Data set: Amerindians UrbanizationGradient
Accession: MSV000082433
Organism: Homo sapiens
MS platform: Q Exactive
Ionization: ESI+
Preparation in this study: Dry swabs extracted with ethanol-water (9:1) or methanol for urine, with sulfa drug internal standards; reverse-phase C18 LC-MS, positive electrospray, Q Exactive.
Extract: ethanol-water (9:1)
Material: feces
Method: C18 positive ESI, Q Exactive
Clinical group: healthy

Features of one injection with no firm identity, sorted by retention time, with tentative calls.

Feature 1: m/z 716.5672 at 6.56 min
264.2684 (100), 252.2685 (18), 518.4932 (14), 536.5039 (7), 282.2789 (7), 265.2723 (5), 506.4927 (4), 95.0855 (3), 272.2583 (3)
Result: Probably HexCer 34:1;O3, C40H77NO9, as [M+H]+.
Assigned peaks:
536.5039: C34H66NO3+ (loss of C6H12O6)
518.4932: C34H64NO2+ (loss of C6H14O7)
282.2789: C18H36NO+
264.2684: C18H34N+
252.2685: C17H34N+

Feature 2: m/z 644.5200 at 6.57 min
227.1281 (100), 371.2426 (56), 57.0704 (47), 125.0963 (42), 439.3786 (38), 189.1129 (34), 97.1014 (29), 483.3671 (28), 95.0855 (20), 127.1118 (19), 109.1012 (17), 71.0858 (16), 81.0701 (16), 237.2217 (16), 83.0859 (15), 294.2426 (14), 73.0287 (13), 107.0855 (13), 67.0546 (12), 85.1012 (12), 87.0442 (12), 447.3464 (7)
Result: C35H70N3O7+; most likely C35H66N2O7 as [M+NH4]+. No structure assigned. Likely class: Carboxylic acids and derivatives. This scan alone may not settle the call.
Assigned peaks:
483.3671: C28H51O6+ (loss of C7H19N3O)
439.3786: C27H51O4+
371.2426: C20H35O6+
294.2426: C18H32NO2+
237.2217: C16H29O+
227.1281: C12H19O4+
189.1129: C9H17O4+
127.1118: C8H15O+
125.0963: C8H13O+
109.1012: C8H13+
107.0855: C8H11+
97.1014: C7H13+
95.0855: C7H11+
87.0442: C4H7O2+
85.1012: C6H13+
83.0859: C6H11+
81.0701: C6H9+
73.0287: C3H5O2+
71.0858: C5H11+
67.0546: C5H7+
57.0704: C4H9+

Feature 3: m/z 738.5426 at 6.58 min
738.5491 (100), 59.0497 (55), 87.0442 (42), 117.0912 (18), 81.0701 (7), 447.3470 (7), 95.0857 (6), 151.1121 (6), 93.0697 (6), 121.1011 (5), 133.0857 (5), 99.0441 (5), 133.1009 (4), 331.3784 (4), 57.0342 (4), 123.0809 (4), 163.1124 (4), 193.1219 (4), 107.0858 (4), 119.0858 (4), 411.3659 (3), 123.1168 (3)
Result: Tentative composition C42H77NO7P+. Likely class: Glycerophospholipids.
Assigned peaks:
738.5491: C42H77NO7P+ precursor
447.3470: C28H47O4+
193.1219: C12H17O2+
163.1124: C11H15O+
151.1121: C10H15O+
133.1009: C10H13+
123.1168: C9H15+
123.0809: C8H11O+
119.0858: C9H11+
117.0912: C6H13O2+
107.0858: C8H11+
99.0441: C5H7O2+
95.0857: C7H11+
93.0697: C7H9+
87.0442: C4H7O2+
81.0701: C6H9+
59.0497: C3H7O+
57.0342: C3H5O+

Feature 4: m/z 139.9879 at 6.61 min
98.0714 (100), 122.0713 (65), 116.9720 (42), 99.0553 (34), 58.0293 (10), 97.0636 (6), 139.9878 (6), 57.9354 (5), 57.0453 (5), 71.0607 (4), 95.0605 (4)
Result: Likely inorganic or metal-containing ion. This scan alone may not settle the call.

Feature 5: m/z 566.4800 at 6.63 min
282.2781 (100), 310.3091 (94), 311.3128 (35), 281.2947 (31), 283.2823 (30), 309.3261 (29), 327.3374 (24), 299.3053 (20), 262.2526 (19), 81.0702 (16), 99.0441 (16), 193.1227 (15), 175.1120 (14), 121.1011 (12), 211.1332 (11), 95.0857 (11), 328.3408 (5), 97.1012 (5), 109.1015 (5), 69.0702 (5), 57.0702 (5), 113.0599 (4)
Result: Low-mass fragments fit 97.1012 C7H13+, 95.0857 C7H11+, 81.0702 C6H9+.

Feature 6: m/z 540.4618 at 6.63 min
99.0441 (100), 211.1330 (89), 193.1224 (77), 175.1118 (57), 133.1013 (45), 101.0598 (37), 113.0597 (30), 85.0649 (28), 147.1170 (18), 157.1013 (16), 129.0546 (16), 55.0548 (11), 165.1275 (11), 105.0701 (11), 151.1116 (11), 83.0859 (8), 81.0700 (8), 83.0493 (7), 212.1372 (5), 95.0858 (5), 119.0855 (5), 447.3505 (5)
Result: Tentative composition C32H62NO5+.
Assigned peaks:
211.1330: C12H19O3+
193.1224: C12H17O2+
175.1118: C12H15O+
165.1275: C11H17O+
157.1013: C12H13+
151.1116: C10H15O+
147.1170: C11H15+
133.1013: C10H13+
129.0546: C6H9O3+
119.0855: C9H11+
113.0597: C6H9O2+
105.0701: C8H9+
101.0598: C5H9O2+
99.0441: C5H7O2+
95.0858: C7H11+
85.0649: C5H9O+
83.0859: C6H11+
83.0493: C5H7O+
81.0700: C6H9+
55.0548: C4H7+

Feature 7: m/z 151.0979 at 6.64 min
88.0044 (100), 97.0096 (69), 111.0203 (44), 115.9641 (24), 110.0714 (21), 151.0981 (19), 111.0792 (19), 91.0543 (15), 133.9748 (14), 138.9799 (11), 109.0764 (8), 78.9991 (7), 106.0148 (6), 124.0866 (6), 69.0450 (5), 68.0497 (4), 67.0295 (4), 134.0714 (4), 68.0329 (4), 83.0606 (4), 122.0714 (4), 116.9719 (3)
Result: Ion formula C7H11N4+; adduct and structure open. This scan alone may not settle the call. Much of the strong signal is not assigned to this ion.

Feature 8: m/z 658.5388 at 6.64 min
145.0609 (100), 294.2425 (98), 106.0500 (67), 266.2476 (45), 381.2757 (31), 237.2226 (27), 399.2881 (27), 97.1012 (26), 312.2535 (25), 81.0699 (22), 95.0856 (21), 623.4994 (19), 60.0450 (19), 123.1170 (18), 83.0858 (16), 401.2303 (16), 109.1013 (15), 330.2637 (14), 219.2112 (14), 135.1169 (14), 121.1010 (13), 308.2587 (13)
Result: [M+NH4]+ of C36H68N2O7; a weak lead is CCCCCCCCCCCCCCCCCCC(=O)OC(CCCCC)CCCCCC(=O)NCC(=O)NC(CO)C(=O)O or something close to it. Likely class: Carboxylic acids and derivatives.
Assigned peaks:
623.4994: C36H67N2O6+ (loss of H2O + NH3)
399.2881: C21H39N2O5+
330.2637: C18H36NO4+
312.2535: C18H34NO3+
308.2587: C19H34NO2+
294.2425: C18H32NO2+
266.2476: C17H32NO+
237.2226: C16H29O+
219.2112: C16H27+
145.0609: C5H9N2O3+
135.1169: C10H15+
123.1170: C9H15+
109.1013: C8H13+
106.0500: C3H8NO3+
97.1012: C7H13+
95.0856: C7H11+
83.0858: C6H11+
81.0699: C6H9+
60.0450: C2H6NO+

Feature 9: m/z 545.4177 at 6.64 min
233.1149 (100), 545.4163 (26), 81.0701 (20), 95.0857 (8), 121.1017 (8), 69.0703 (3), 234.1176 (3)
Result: Low-mass fragments fit 95.0857 C7H11+, 81.0701 C6H9+.

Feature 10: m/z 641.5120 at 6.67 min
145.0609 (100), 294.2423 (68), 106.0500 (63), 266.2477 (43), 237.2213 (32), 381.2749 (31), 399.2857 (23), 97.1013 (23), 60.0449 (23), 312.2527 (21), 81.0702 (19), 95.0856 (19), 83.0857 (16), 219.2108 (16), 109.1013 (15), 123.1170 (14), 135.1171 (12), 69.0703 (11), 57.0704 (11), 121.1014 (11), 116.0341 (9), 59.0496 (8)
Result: [M+H]+ of C36H68N2O7; a weak lead is Topostin D (D640), CCCCCCCCCCCCCC(CC(=O)NCC(=O)NC(CO)C(=O)O)OC(=O)CCCCCCCCCCCC(C)C or something close to it. Likely class: Carboxylic acids and derivatives.
Assigned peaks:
399.2857: C21H39N2O5+
381.2749: C21H37N2O4+
312.2527: C18H34NO3+
294.2423: C18H32NO2+
266.2477: C17H32NO+
237.2213: C16H29O+
219.2108: C16H27+
145.0609: C5H9N2O3+
135.1171: C10H15+
123.1170: C9H15+
116.0341: C4H6NO3+
109.1013: C8H13+
106.0500: C3H8NO3+
97.1013: C7H13+
95.0856: C7H11+
83.0857: C6H11+
81.0702: C6H9+
69.0703: C5H9+
60.0449: C2H6NO+
59.0496: C3H7O+
57.0704: C4H9+

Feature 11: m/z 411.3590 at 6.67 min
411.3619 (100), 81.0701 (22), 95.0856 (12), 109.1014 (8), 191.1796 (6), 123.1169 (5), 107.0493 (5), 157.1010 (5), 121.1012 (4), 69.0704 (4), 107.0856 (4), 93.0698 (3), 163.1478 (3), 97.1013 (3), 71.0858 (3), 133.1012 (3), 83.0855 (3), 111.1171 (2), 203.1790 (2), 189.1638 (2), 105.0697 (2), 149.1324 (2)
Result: C29H47O+; most likely C29H46O as [M+H]+. No structure assigned. Likely class: Steroids and steroid derivatives.
Possible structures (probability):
Stigmasta-3,5-dien-7-one, CCC(CCC(C)C1CCC2C3C(=O)C=C4C=CCCC4(C)C3CCC12C)C(C)C as [M+H]+: 0.32
CCC(CCC(C)C1CCC2C3C(=O)C=C4CC(O)CCC4(C)C3CCC12C)C(C)C as [M+H-H2O]+: 0.06
Stigmasta-4,6-dien-3-one, CCC(CCC(C)C1CCC2C3C=CC4=CC(=O)CCC4(C)C3CCC12C)C(C)C as [M+H]+: 0.04
not listed: 0.58
Assigned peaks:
411.3619: C29H47O+ precursor
203.1790: C15H23+
191.1796: C14H23+
189.1638: C14H21+
163.1478: C12H19+
157.1010: C12H13+
149.1324: C11H17+
133.1012: C10H13+
123.1169: C9H15+
111.1171: C8H15+
109.1014: C8H13+
107.0856: C8H11+
107.0493: C7H7O+
105.0697: C8H9+
97.1013: C7H13+
95.0856: C7H11+
93.0698: C7H9+
83.0855: C6H11+
81.0701: C6H9+
71.0858: C5H11+
69.0704: C5H9+

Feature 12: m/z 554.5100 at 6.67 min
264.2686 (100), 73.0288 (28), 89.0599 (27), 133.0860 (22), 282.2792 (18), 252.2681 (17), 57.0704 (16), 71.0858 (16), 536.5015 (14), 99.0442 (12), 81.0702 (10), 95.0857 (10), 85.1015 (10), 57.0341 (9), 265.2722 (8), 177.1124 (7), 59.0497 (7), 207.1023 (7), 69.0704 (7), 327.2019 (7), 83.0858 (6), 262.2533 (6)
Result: Precursor loses H2O to 536.5015. Low-mass fragments fit 95.0857 C7H11+, 89.0599 C4H9O2+, 85.1015 C6H13+, 83.0858 C6H11+, 81.0702 C6H9+, 73.0288 C3H5O2+, 71.0858 C5H11+, 69.0704 C5H9+, 59.0497 C3H7O+, 57.0704 C4H9+, 57.0341 C3H5O+. Possible markers: 89.0599 (polyethylene glycol unit).

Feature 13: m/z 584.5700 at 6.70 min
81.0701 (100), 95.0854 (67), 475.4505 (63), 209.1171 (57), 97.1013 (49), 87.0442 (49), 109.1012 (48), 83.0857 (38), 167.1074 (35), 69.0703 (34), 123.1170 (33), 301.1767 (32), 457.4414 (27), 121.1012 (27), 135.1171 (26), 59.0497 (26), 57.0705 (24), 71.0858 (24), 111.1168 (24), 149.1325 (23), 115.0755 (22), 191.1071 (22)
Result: Low-mass fragments fit 149.1325 C11H17+, 135.1171 C10H15+, 123.1170 C9H15+, 111.1168 C8H15+, 109.1012 C8H13+, 97.1013 C7H13+, 95.0854 C7H11+, 87.0442 C4H7O2+, 83.0857 C6H11+, 81.0701 C6H9+, 71.0858 C5H11+, 69.0703 C5H9+, 59.0497 C3H7O+, 57.0705 C4H9+.

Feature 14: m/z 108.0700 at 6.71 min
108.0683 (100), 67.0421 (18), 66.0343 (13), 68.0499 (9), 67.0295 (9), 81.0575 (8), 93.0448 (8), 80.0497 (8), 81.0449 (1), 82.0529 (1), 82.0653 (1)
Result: Low-mass fragments fit 93.0448 C5H5N2+, 81.0449 C4H5N2+, 80.0497 C5H6N+, 68.0499 C4H6N+, 67.0295 C3H3N2+, 66.0343 C4H4N+.

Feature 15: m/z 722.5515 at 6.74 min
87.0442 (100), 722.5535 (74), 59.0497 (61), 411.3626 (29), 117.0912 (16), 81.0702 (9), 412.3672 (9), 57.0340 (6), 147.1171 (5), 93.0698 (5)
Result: Low-mass fragments fit 147.1171 C11H15+, 87.0442 C4H7O2+, 81.0702 C6H9+, 59.0497 C3H7O+, 57.0340 C3H5O+. Candidate ion formulas, none certain: C49H72NO3+ (92% of fragment height); C41H76N3O5S+ (100% of fragment height).

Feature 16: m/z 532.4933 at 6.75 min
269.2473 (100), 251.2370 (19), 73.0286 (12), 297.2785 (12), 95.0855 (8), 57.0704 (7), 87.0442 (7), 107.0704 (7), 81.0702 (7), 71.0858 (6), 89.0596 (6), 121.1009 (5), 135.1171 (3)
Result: Tentative composition C31H66NO5+. This ion alone may not settle the call.
Assigned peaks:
269.2473: C17H33O2+
251.2370: C17H31O+
107.0704: C4H11O3+
95.0855: C7H11+
87.0442: C4H7O2+
81.0702: C6H9+
73.0286: C3H5O2+
71.0858: C5H11+
57.0704: C4H9+

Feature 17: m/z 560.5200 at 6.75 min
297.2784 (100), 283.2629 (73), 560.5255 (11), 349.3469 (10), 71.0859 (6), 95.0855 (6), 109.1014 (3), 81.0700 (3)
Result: Low-mass fragments fit 95.0855 C7H11+, 71.0859 C5H11+.

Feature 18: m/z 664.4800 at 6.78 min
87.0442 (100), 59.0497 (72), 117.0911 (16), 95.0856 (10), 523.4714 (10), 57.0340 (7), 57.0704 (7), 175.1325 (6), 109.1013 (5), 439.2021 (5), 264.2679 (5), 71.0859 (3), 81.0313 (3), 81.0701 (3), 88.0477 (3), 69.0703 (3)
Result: Low-mass fragments fit 109.1013 C8H13+, 95.0856 C7H11+, 87.0442 C4H7O2+, 59.0497 C3H7O+, 57.0704 C4H9+, 57.0340 C3H5O+. Candidate ion formulas, none certain: C38H66NO8+ (90% of fragment height); C35H70NO8S+ (90% of fragment height).

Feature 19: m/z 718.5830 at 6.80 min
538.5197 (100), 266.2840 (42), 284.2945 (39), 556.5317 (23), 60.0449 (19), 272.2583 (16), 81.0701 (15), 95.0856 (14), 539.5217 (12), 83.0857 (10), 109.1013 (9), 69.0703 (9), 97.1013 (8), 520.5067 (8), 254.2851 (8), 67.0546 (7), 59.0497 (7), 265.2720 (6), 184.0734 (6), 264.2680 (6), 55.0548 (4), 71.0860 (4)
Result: A weak lead: HexCer 34:0;O3, C40H79NO9, [M+H]+.
Assigned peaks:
556.5317: C34H70NO4+ (loss of C6H10O5)
538.5197: C34H68NO3+ (loss of C6H12O6)
520.5067: C34H66NO2+ (loss of C6H14O7)
284.2945: C18H38NO+
272.2583: C16H34NO2+
266.2840: C18H36N+
264.2680: C18H34N+
254.2851: C17H36N+
109.1013: C8H13+
97.1013: C7H13+
95.0856: C7H11+
83.0857: C6H11+
81.0701: C6H9+
71.0860: C5H11+
69.0703: C5H9+
67.0546: C5H7+
60.0449: C2H6NO+
59.0497: C3H7O+
55.0548: C4H7+

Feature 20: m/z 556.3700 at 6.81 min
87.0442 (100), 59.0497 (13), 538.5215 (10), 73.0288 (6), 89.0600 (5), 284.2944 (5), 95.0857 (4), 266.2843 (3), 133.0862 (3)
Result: Low-mass fragments fit 89.0600 C4H9O2+, 87.0442 C4H7O2+, 73.0288 C3H5O2+, 59.0497 C3H7O+. Candidate ion formulas, none certain: C26H54NO11+ (92% of fragment height).

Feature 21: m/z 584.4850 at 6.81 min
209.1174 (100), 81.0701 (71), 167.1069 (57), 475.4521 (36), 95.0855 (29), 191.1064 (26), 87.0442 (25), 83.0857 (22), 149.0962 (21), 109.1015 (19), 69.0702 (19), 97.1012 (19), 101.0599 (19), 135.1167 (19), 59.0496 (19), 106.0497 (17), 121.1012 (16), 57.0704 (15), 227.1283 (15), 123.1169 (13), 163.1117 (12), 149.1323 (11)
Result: Low-mass fragments fit 149.1323 C11H17+, 135.1167 C10H15+, 123.1169 C9H15+, 109.1015 C8H13+, 106.0497 C3H8NO3+, 101.0599 C5H9O2+, 97.1012 C7H13+, 95.0855 C7H11+, 87.0442 C4H7O2+, 83.0857 C6H11+, 81.0701 C6H9+, 69.0702 C5H9+, 59.0496 C3H7O+, 57.0704 C4H9+. Candidate ion formulas, none certain: C34H66NO6+ (100% of fragment height).

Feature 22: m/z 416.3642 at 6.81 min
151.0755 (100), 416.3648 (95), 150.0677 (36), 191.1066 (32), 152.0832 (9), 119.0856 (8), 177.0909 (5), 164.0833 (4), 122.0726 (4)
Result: Low-mass fragments fit 119.0856 C9H11+. Candidate ion formulas, none certain: C24H51NO2P+ (98% of fragment height).
